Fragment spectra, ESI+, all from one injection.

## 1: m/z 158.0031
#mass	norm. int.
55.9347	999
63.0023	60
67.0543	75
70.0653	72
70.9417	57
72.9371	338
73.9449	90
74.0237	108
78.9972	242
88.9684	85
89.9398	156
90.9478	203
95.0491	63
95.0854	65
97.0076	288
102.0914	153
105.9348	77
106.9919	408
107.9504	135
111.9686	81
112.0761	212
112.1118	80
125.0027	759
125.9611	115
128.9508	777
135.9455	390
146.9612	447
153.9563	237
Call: Reads as inorganic or metal-containing ion. It comes off at 1.8 min.

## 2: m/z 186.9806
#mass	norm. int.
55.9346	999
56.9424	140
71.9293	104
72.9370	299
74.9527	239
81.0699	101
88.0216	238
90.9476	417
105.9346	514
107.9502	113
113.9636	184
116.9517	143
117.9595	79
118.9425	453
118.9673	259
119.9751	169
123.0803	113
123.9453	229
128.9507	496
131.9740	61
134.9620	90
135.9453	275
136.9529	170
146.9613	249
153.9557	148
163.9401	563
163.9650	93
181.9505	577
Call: Reads as inorganic or metal-containing ion. It comes off at 1.8 min.

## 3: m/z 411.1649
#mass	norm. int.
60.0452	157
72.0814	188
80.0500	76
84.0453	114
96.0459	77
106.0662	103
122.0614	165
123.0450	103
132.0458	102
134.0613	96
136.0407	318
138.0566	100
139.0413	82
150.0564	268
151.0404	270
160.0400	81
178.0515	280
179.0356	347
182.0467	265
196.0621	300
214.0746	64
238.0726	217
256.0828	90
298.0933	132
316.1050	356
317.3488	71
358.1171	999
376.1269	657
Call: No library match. No formula scored well. Losses from the precursor: H2O + NH3 to 376.1269. Low-mass fragments fit 84.0453 C4H6NO+, 80.0500 C5H6N+, 72.0814 C4H10N+, 60.0452 C2H6NO+. It comes off at 3.3 min.

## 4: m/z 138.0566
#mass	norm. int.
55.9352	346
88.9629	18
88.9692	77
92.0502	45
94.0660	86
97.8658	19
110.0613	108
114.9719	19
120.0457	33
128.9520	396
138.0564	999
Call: The ion is C7H8NO2+. It comes off at 3.5 min.

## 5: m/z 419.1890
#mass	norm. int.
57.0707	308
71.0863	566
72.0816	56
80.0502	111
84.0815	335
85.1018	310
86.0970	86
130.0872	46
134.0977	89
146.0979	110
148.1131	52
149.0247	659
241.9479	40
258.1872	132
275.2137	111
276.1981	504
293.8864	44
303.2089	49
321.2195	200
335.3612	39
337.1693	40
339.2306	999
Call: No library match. No formula scored well. Losses from the precursor: SO3 to 339.2306. Low-mass fragments fit 86.0970 C5H12N+, 85.1018 C6H13+, 84.0815 C5H10N+, 80.0502 C5H6N+, 72.0816 C4H10N+, 71.0863 C5H11+, 57.0707 C4H9+. It comes off at 3.8 min.

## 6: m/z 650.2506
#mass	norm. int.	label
70.0658	71
127.0402	32
189.0559	122	C11H9O3+
205.0663	69	C15H9O+
223.0773	111	C15H11O2+
233.0617	46	C16H9O2+
250.0639	70
251.0722	207	C16H11O3+
263.0728	45
265.0894	42
278.0596	82
279.0674	180	C17H11O4+
293.0818	169	C18H13O4+
309.0782	163	C18H13O5+
311.0938	999	C18H15O5+
313.0721	34
327.0893	31
330.0629	31
337.0728	147	C19H13O6+
499.1269	90
517.1377	508	C25H25O12+
Call: Tentative composition C31H40NO14+. A better scan would help confirm this. It comes off at 4.3 min.

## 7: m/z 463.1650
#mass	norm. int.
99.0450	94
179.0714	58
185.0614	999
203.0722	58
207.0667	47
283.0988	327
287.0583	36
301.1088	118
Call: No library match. Candidate ion formulas, none certain: C23H27O10+ (score 0.15, explains 93%); C21H27N4O6S+ (score 0.14, explains 97%). Losses from the precursor: C6H10O5 to 301.1088, C6H12O6 to 283.0988. It comes off at 4.3 min.

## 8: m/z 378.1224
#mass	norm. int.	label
55.0551	99	C4H7+
67.0550	121	C5H7+
69.0708	80	C5H9+
72.0815	490
81.0706	97	C6H9+
86.0973	381
93.0706	84	C7H9+
95.0502	63	C6H7O+
97.0658	111	C6H9O+
100.8705	57
105.0705	62	C8H9+
107.0500	161	C7H7O+
109.0661	81	C7H9O+
120.0820	264
123.0818	58	C8H11O+
135.0450	277	C8H7O2+
145.0300	71	C9H5O2+
147.0454	205	C9H7O2+
163.0407	999	C9H7O3+
169.0884	60
181.0514	607	C9H9O4+
185.1666	287
189.0566	325	C11H9O3+
213.1619	230
219.1508	83
255.0670	114	C15H11O4+
279.1721	73
343.0838	207	C18H15O7+ (loss of H2O + NH3)
Call: Tentative composition C18H20NO8+. A better scan would help confirm this. It comes off at 4.5 min.

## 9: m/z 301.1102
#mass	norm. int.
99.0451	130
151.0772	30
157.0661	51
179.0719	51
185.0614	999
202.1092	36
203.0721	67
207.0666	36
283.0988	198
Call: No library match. Candidate ion formulas, none certain: C17H17O5+ (score 0.69, explains 77%). The first would be C17H16O5 as [M+H]+. Under C17H17O5+: assigned ions: 283.0988 C17H15O4+, 203.0721 C12H11O3+, 185.0614 C12H9O2+, 179.0719 C10H11O3+, 157.0661 C11H9O+, 99.0451 C5H7O2+. Losses from the precursor: H2O to 283.0988. It comes off at 4.8 min.

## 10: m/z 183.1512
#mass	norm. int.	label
56.9430	96
57.0707	141	C4H9+
72.0815	999	C4H10N+
72.9378	133
85.0654	30
90.9485	37
95.0863	32
113.9648	272
123.0818	66	C8H11O+ (loss of C2H8N2)
131.9756	112
141.9596	43
156.1397	70	C9H18NO+ (loss of HCN)
159.9705	55
Call: C10H19N2O+; most likely C10H18N2O as [M+H]+. No structure assigned. A better scan would help confirm this. It comes off at 5.1 min.

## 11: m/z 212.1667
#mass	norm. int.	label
55.0186	65	C3H3O+
55.0550	193	C4H7+
57.0707	116	C4H9+
67.0550	137	C5H7+
69.0705	475	C5H9+
72.0813	83	C4H10N+
79.0549	131	C6H7+
81.0705	225	C6H9+
83.0498	46	C5H7O+
83.0862	443	C6H11+
84.0813	49	C5H10N+
86.0610	50	C4H8NO+
93.0709	238	C7H9+
95.0862	86	C7H11+
97.0657	162	C6H9O+
100.0765	97	C5H10NO+
107.0864	169	C8H11+
111.0818	95	C7H11O+
114.0924	95	C6H12NO+ (loss of C6H10O)
121.1022	60	C9H13+ (loss of C3H9NO2)
149.1337	302	C11H17+ (loss of CH5NO2)
166.1607	519	C11H20N+ (loss of CH2O2)
166.8273	43
167.1445	133	C11H19O+ (loss of CH3NO)
184.1707	113	C11H22NO+ (loss of CO)
192.1852	45
195.1253	70
212.1661	999	C12H22NO2+ (precursor)
Call: The ion is C12H22NO2+. A better scan would help confirm this. It comes off at 5.2 min.
Ranked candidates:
azacyclotridecane-2,13-dione, O=C1CCCCCCCCCCC(=O)N1 as [M+H]+ (0.14)
12-amino-12-oxododecanoic acid, NC(=O)CCCCCCCCCCC(=O)O as [M+H-H2O]+ (in silico) (0.08)
none of these (0.78)

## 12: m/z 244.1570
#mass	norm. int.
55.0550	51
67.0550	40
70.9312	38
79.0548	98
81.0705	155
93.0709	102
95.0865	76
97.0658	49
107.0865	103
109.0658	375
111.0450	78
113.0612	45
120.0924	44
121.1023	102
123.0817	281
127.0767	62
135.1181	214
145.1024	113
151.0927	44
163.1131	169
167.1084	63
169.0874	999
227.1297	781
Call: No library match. Candidate ion formulas, none certain: C12H22NO4+ (score 0.64, explains 100%). Under C12H22NO4+: fragment formulas: 227.1297 C12H19O4+, 169.0874 C9H13O3+, 167.1084 C10H15O2+, 163.1131 C11H15O+, 145.1024 C11H13+, 135.1181 C10H15+, 127.0767 C7H11O2+, 123.0817 C8H11O+, 121.1023 C9H13+, 113.0612 C6H9O2+, 111.0450 C6H7O2+, 109.0658 C7H9O+, 107.0865 C8H11+, 97.0658 C6H9O+, 95.0865 C7H11+, 93.0709 C7H9+, 81.0705 C6H9+, 79.0548 C6H7+, 67.0550 C5H7+, 55.0550 C4H7+. Losses from the precursor: NH3 to 227.1297. It comes off at 5.2 min.

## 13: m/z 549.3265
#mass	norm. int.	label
69.0343	104	C4H5O+
81.0706	79	C6H9+
93.0707	60	C7H9+
95.0867	67	C7H11+
105.0346	999	C7H5O+
106.0379	278
107.0503	502	C7H7O+
107.0866	84	C8H11+
108.0537	118
109.1024	62	C8H13+
119.0868	78	C9H11+
126.0233	434	C2H8NO3S+
127.0403	74	C6H7O3+
133.1026	60	C10H13+
145.1027	96	C11H13+
147.1181	65	C11H15+
159.1184	103	C12H15+
171.1187	59
197.1344	70
199.1511	60	C12H23S+
253.1978	79
267.0887	210
268.0918	214
307.2448	110
335.2395	65
478.2667	828	C26H40NO5S+ (loss of H9NO3)
496.2750	178	C26H42NO6S+ (loss of 2 H2O + NH3)
514.2850	207	C26H44NO7S+ (loss of H2O + NH3)
Call: C26H49N2O8S+; most likely C26H45NO8S as [M+NH4]+. No structure assigned. It comes off at 5.3 min.

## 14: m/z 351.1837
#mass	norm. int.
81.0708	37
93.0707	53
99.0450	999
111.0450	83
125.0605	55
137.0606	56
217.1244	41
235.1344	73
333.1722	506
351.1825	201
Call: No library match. Candidate ion formulas, none certain: C19H27O6+ (score 0.48, explains 90%); C20H23N4O2+ (score 0.27, explains 90%); C16H31O6S+ (score 0.12, explains 90%). Losses from the precursor: H2O to 333.1722. Low-mass fragments fit 93.0707 C7H9+. It comes off at 5.4 min.

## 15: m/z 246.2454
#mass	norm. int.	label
57.0707	78	C4H9+
65.8955	19
70.0659	107
88.0767	103
102.0921	25
106.0873	95
109.0655	38
123.0816	26
141.0926	21
147.1180	33
193.1245	25
228.2347	63	C14H30NO+ (loss of H2O)
246.2451	999	C14H32NO2+ (precursor)
Call: Tentative composition C14H32NO2+. A better scan would help confirm this. It comes off at 5.5 min.

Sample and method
Organism or sample type: Mus musculus
Mass spectrometer: Q Exactive
Title: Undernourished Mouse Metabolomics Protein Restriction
